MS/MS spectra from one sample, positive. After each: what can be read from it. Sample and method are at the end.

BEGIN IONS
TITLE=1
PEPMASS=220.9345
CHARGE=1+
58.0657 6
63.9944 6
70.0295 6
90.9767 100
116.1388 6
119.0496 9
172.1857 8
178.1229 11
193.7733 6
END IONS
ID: Reads as inorganic or metal-containing ion. A better scan would help confirm this. Eluted at 9 s.

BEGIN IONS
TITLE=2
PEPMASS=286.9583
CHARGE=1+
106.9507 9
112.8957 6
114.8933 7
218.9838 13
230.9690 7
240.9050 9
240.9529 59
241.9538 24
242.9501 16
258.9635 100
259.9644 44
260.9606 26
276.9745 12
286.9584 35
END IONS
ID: Reads as inorganic or metal-containing ion. Eluted at 14 s.

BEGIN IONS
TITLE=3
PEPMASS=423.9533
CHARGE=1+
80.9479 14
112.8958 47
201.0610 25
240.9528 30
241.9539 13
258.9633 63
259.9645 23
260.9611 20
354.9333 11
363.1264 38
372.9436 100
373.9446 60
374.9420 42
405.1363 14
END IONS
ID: Reads as inorganic or metal-containing ion. Eluted at 15 s.

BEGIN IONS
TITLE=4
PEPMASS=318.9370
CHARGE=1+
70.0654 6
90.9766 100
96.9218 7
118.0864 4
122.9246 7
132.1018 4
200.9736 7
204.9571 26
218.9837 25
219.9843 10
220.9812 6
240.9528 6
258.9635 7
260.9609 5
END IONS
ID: Reads as inorganic or metal-containing ion. Eluted at 15 s.

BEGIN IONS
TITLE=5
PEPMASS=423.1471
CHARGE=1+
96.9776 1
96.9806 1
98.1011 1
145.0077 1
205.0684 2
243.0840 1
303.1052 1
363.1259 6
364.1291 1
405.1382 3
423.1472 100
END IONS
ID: Peaks explained: 405.1382 C15H26NaO11+, 363.1259 C13H24NaO10+, 303.1052 C11H20NaO8+, 205.0684 C6H14NaO6+. C15H28NaO12+; most likely C15H28O12 as [M+Na]+. No structure assigned. Eluted at 17 s.

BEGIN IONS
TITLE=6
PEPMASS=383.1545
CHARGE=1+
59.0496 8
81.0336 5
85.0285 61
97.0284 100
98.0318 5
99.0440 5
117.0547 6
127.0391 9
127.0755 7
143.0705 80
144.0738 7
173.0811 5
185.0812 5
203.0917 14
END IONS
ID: Fragments: 203.0917 C9H15O5+, 143.0705 C7H11O3+, 127.0391 C6H7O3+, 97.0284 C5H5O2+, 85.0285 C4H5O2+, 59.0496 C3H7O+. C15H27O11+; most likely C15H26O11 as [M+H]+. No structure assigned. Eluted at 18 s.

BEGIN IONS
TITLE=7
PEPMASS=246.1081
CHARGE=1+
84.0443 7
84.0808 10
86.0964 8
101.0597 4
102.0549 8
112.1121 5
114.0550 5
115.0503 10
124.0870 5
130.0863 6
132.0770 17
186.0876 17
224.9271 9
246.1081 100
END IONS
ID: Assigned ions: 186.0876 C7H12N3O3+, 132.0770 C4H10N3O2+, 115.0503 C4H7N2O2+, 84.0808 C5H10N+. Tentative composition C9H16N3O5+. Eluted at 18 s.

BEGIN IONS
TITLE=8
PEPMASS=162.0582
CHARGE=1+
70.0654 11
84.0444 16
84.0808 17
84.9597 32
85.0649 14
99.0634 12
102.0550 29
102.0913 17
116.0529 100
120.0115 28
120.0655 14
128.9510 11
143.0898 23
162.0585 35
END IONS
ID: Main product ions: 120.0115 C3H6NO2S+, 116.0529 C5H10NS+, 102.0913 C5H12NO+, 102.0550 C4H8NO2+, 84.0808 C5H10N+, 84.0444 C4H6NO+. C6H12NO2S+; most likely C6H11NO2S as [M+H]+. No structure assigned. Eluted at 21 s.
Possible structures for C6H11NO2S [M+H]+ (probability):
5,5-Dimethyl-1,3-thiazolane-4-carboxylic acid, CC1(C)SCNC1C(=O)O: 14%
CC1(C)NC(C(=O)O)CS1: 12%
something else: 74%

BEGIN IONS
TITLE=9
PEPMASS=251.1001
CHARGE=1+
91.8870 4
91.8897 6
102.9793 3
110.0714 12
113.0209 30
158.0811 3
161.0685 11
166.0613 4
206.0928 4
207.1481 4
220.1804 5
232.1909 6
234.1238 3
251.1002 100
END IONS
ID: Fragment formulas: 161.0685 C7H10N2NaO+, 158.0811 C7H12NO3+, 113.0209 C3H6NaO3+. Tentative composition C10H16N2NaO4+. Eluted at 24 s.

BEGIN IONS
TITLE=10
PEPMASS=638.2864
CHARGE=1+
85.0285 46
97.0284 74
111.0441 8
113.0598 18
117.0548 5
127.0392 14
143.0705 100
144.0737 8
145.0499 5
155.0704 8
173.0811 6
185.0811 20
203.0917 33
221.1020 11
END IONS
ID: Fragments: 203.0917 C9H15O5+, 185.0811 C9H13O4+, 143.0705 C7H11O3+, 113.0598 C6H9O2+, 97.0284 C5H5O2+, 85.0285 C4H5O2+. C24H48NO18+; most likely C24H44O18 as [M+NH4]+. No structure assigned. Eluted at 24 s.

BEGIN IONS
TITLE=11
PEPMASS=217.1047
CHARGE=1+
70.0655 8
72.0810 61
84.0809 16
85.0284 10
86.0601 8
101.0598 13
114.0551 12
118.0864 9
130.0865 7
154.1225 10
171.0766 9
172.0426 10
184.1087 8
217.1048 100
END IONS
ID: Low-mass fragments fit 171.0766 C7H11N2O3+, 86.0601 C4H8NO+, 84.0809 C5H10N+, 72.0810 C4H10N+, 70.0655 C4H8N+. Eluted at 25 s.

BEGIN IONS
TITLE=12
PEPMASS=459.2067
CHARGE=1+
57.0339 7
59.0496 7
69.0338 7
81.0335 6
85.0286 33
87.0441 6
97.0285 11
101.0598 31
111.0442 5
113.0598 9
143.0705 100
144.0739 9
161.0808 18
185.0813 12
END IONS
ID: Tentative composition C18H35O13+. Another ion of the same compound would help confirm this. Eluted at 30 s.

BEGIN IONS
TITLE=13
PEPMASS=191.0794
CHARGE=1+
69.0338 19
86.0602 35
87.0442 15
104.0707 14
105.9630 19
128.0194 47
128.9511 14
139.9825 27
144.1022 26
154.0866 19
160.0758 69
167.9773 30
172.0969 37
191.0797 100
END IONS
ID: Composition C8H12N2NaO2+; not identified further. Another ion of the same compound would help confirm this. Eluted at 31 s.

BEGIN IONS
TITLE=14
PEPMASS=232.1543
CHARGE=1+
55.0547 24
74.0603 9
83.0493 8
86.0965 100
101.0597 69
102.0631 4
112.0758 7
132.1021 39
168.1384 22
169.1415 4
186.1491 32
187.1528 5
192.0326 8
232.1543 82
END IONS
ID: Composition C11H22NO4+; not identified further. A better scan would help confirm this. Eluted at 32 s.

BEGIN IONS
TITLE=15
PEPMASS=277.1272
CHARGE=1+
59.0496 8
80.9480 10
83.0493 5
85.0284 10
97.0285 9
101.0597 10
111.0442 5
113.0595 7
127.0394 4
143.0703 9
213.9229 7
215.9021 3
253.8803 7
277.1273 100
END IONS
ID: Composition C11H18N4NaO3+; not identified further. Another ion of the same compound would help confirm this. Eluted at 32 s.

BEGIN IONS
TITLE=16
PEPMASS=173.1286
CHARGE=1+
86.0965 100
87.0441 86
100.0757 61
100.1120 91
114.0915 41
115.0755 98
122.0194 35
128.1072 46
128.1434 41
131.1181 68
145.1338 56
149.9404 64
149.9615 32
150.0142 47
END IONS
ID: Peaks explained: 131.1181 C6H15N2O+, 115.0755 C6H11O2+, 100.1120 C6H14N+, 100.0757 C5H10NO+, 87.0441 C4H7O2+, 86.0965 C5H12N+. C8H17N2O2+; most likely C8H16N2O2 as [M+H]+. No structure assigned. Eluted at 36 s.
Possible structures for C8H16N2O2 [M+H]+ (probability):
N-(3-acetamidopropyl)propanamide, CCC(=O)NCCCNC(C)=O: 13%
something else: 87%

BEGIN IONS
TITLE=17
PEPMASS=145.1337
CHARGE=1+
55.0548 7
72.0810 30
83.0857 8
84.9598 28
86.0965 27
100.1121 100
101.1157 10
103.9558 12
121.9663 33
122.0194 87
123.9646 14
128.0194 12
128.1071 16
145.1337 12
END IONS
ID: Fragments: 100.1121 C6H14N+, 72.0810 C4H10N+. Composition C7H17N2O+; not identified further. May be an in-source fragment. Much of the strong signal is not assigned to this ion. Eluted at 44 s.

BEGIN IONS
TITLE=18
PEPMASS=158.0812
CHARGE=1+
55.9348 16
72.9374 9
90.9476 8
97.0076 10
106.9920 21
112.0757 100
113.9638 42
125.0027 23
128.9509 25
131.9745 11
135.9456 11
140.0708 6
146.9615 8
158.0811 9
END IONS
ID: Assigned ions: 140.0708 C7H10NO2+, 112.0757 C6H10NO+. C7H12NO3+; most likely C7H11NO3 as [M+H]+. No structure assigned. Much of the strong signal is not assigned to this ion. Eluted at 47 s.

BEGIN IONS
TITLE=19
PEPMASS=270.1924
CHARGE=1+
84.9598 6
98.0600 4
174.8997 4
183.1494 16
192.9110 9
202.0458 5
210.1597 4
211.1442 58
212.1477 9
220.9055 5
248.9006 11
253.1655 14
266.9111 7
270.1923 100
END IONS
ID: C12H24N5O2+; most likely C12H23N5O2 as [M+H]+. No structure assigned. A better scan would help confirm this. Eluted at 48 s.
Possible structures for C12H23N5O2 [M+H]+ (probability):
cyclo(L-Leu-Arg), CC(C)CC1NC(=O)C(CCCNC(=N)N)NC1=O: 24%
CCC(C)C1NC(=O)C(CCCNC(=N)N)NC1=O (in silico): 3%
something else: 73%

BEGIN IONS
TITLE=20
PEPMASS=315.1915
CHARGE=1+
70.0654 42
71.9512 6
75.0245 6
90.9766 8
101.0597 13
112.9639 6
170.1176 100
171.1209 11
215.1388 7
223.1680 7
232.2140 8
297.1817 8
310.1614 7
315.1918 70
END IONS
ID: Tentative composition C15H27N2O5+. Another ion of the same compound would help confirm this. Eluted at 68 s.

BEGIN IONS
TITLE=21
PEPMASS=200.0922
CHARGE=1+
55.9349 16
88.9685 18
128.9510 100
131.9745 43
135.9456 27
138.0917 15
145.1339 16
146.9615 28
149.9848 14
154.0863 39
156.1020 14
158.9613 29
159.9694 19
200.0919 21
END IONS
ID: Tentative composition C9H14NO4+. The call may need more than this one scan. Much of the strong signal is not assigned to this ion. Eluted at 95 s.

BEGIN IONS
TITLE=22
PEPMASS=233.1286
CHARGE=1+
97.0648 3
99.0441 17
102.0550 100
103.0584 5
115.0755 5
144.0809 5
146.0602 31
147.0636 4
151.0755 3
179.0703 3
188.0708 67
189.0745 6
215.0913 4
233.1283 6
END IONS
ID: Main product ions: 188.0708 C11H10NO2+, 102.0550 C4H8NO2+. Likely 2-(dimethylamino)-3-(1H-indol-3-yl)propanoic acid, CN(C)C(Cc1c[nH]c2ccccc12)C(=O)O (C13H16N2O2, [M+H]+). Eluted at 97 s.
Possible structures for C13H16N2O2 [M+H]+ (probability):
2-(dimethylamino)-3-(1H-indol-3-yl)propanoic acid, CN(C)C(Cc1c[nH]c2ccccc12)C(=O)O: 77%
something else: 23%

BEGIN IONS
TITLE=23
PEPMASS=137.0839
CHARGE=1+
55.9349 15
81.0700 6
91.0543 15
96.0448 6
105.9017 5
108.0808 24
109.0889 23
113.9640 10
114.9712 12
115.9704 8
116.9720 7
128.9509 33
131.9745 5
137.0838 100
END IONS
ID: Neutral losses: CO to 109.0889. Low-mass fragments fit 108.0808 C7H10N+, 96.0448 C5H6NO+, 91.0543 C7H7+, 81.0700 C6H9+. Eluted at 104 s.

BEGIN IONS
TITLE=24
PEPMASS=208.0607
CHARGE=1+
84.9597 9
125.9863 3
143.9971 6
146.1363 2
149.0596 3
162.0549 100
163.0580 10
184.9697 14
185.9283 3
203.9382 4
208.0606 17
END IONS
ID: C10H10NO4+; most likely C10H9NO4 as [M+H]+. No structure assigned. A better scan would help confirm this. Eluted at 110 s.

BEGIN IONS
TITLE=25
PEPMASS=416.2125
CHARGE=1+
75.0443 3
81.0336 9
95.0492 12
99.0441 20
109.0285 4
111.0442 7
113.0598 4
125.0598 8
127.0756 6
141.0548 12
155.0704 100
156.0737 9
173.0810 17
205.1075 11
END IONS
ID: Fragment formulas: 205.1075 C9H17O5+, 173.0810 C8H13O4+, 155.0704 C8H11O3+, 141.0548 C7H9O3+, 99.0441 C5H7O2+, 95.0492 C6H7O+. C16H34NO11+; most likely C16H30O11 as [M+NH4]+. No structure assigned. Eluted at 112 s.

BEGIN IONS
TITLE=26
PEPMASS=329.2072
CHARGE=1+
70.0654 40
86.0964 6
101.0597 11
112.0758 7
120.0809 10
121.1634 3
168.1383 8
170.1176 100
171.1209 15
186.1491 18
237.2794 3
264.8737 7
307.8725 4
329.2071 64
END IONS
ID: C16H29N2O5+; most likely C16H28N2O5 as [M+H]+. No structure assigned. Class: Carboxylic acids and derivatives. Eluted at 130 s.

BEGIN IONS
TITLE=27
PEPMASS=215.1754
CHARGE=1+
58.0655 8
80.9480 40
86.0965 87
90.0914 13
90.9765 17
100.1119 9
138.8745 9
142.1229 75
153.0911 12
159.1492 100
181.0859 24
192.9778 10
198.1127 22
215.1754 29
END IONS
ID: Peaks explained: 159.1492 C8H19N2O+, 142.1229 C8H16NO+, 86.0965 C5H12N+. Tentatively N-[5-(propanoylamino)pentyl]propanamide, CCC(=O)NCCCCCNC(=O)CC (C11H22N2O2, [M+H]+). Eluted at 130 s.
Possible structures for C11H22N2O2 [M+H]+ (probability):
N-[5-(propanoylamino)pentyl]propanamide, CCC(=O)NCCCCCNC(=O)CC: 67%
something else: 33%

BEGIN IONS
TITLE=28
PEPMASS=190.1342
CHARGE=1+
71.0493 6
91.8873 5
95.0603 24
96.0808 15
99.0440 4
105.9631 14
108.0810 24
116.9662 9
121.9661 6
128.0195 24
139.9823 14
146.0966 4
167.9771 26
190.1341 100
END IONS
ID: Composition C11H16N3+; not identified further. A better scan would help confirm this. Eluted at 131 s.

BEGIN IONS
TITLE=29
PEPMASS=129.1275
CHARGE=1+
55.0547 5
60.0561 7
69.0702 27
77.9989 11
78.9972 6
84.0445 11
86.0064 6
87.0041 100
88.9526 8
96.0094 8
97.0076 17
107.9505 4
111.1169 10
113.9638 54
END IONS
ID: Main product ions: 111.1169 C8H15+, 69.0702 C5H9+, 55.0547 C4H7+. C8H17O+; most likely C8H16O as [M+H]+. No structure assigned. Much of the strong signal is not assigned to this ion. Eluted at 135 s.

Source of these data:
Organism or sample type: Homo sapiens
MS platform: Q Exactive
This injection: material: stool; method: positive mode, Q Exactive; clinical group: schizophrenia
Study: Schizophrenia and aging study
